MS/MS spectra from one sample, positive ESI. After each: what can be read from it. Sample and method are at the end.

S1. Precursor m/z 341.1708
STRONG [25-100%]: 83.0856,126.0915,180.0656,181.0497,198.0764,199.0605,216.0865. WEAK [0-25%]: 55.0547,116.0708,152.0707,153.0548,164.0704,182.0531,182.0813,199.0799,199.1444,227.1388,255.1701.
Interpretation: Ion formula probably C16H25N2O6+. RT 2.5 min.
Annotated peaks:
- m/z 55.0547 C4H7+
- m/z 83.0856 C6H11+
- m/z 116.0708 C5H10NO2+
- m/z 126.0915 C7H12NO+
- m/z 152.0707 C8H10NO2+
- m/z 153.0548 C8H9O3+
- m/z 164.0704 C9H10NO2+
- m/z 180.0656 C9H10NO3+
- m/z 181.0497 C9H9O4+
- m/z 182.0813 C9H12NO3+
- m/z 198.0764 C9H12NO4+
- m/z 199.0605 C9H11O5+
- m/z 199.1444 C10H19N2O2+
- m/z 216.0865 C9H14NO5+
- m/z 227.1388 C11H19N2O3+
- m/z 255.1701 C13H23N2O3+

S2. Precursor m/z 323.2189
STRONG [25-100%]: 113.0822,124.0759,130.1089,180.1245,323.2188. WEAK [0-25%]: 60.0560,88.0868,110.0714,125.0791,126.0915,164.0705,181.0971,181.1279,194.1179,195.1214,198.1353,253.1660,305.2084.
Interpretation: Precursor loses H2O to 305.2084. Candidate ion formulas, none certain: C15H27N6O2+ 0.83. If right, neutral C15H26N6O2, [M+H]+. If C15H27N6O2+: main product ions: 305.2084 C15H25N6O+, 253.1660 C12H21N4O2+, 198.1353 C8H16N5O+, 194.1179 C11H16NO2+, 181.0971 C9H13N2O2+, 180.1245 C8H14N5+, 164.0705 C9H10NO2+, 126.0915 C7H12NO+, 124.0759 C7H10NO+, 113.0822 C4H9N4+, 110.0714 C5H8N3+, 88.0868 C3H10N3+. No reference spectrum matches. RT 2.5 min.

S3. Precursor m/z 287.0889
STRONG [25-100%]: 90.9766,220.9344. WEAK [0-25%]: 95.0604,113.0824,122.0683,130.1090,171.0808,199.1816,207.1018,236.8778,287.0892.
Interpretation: Ion formula C14H16NaO5+; adduct and structure open. Another ion of the same compound would help confirm this. Some main peaks are unassigned, so the spectrum may be mixed. RT 2.5 min.

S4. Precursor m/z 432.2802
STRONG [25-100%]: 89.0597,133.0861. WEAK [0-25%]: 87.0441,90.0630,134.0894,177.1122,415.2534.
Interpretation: [M+NH4]+ of C18H38O10, probably Nonaethylene glycol, OCCOCCOCCOCCOCCOCCOCCOCCOCCO. RT 2.5 min.
Annotated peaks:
- m/z 87.0441 C4H7O2+
- m/z 89.0597 C4H9O2+ (*CCOCCO)
- m/z 133.0861 C6H13O3+ (*CCOCCOCCO)
- m/z 177.1122 C8H17O4+ (*CCOCCOCCOCCO)
- m/z 415.2534 C18H39O10+
Structure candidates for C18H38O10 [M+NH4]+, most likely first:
- 88% Nonaethylene glycol, OCCOCCOCCOCCOCCOCCOCCOCCOCCO
- 12% not listed

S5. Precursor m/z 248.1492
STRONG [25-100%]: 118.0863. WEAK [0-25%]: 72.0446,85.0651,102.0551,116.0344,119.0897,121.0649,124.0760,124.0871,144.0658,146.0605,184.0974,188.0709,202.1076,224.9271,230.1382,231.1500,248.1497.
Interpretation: [M+H]+ of C11H21NO5, probably CCOC(=O)CCNC(=O)C(O)C(C)(C)CO. Likely class: Carboxylic acids and derivatives. RT 2.5 min.
Annotated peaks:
- m/z 72.0446 C3H6NO+
- m/z 85.0651 C5H9O+
- m/z 102.0551 C4H8NO2+
- m/z 116.0344 C4H6NO3+
- m/z 118.0863 C5H12NO2+ (*NCCC(=O)OCC)
- m/z 121.0649 C8H9O+
- m/z 144.0658 C6H10NO3+
- m/z 146.0605 C9H8NO+
- m/z 184.0974 C9H14NO3+
- m/z 202.1076 C9H16NO4+
- m/z 230.1382 C11H20NO4+
- m/z 248.1497 C11H22NO5+ precursor
Structure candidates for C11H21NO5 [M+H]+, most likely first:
- 72% CCOC(=O)CCNC(=O)C(O)C(C)(C)CO
- 28% not listed

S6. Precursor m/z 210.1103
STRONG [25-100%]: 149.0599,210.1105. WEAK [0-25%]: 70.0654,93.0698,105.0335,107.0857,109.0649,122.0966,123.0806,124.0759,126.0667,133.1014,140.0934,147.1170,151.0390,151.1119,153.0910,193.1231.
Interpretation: Ion formula C9H17NNaO3+; adduct and structure open. Another ion of the same compound would help confirm this. RT 2.5 min.

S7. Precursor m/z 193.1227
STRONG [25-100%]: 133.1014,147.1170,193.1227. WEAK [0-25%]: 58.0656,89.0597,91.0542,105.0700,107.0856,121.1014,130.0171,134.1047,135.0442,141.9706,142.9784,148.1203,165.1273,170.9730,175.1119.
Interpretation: C12H17O2+; most likely C12H16O2 as [M+H]+. No structure assigned. RT 2.5 min.
Annotated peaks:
- m/z 91.0542 C7H7+
- m/z 105.0700 C8H9+
- m/z 107.0856 C8H11+
- m/z 121.1014 C9H13+
- m/z 133.1014 C10H13+
- m/z 135.0442 C8H7O2+
- m/z 147.1170 C11H15+
- m/z 165.1273 C11H17O+
- m/z 175.1119 C12H15O+
- m/z 193.1227 C12H17O2+ precursor

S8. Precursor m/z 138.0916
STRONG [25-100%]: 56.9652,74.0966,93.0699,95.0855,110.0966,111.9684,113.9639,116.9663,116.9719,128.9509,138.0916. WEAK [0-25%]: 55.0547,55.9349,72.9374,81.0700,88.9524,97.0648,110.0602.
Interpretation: Ion formula probably C8H12NO+. This scan alone may not settle the call. Some main peaks are unassigned, so the spectrum may be mixed. RT 2.5 min.

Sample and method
Source: Homo sapiens
Mass spectrometer: Q Exactive
Sample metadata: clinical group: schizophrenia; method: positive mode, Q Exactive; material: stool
Dataset: Schizophrenia and aging study
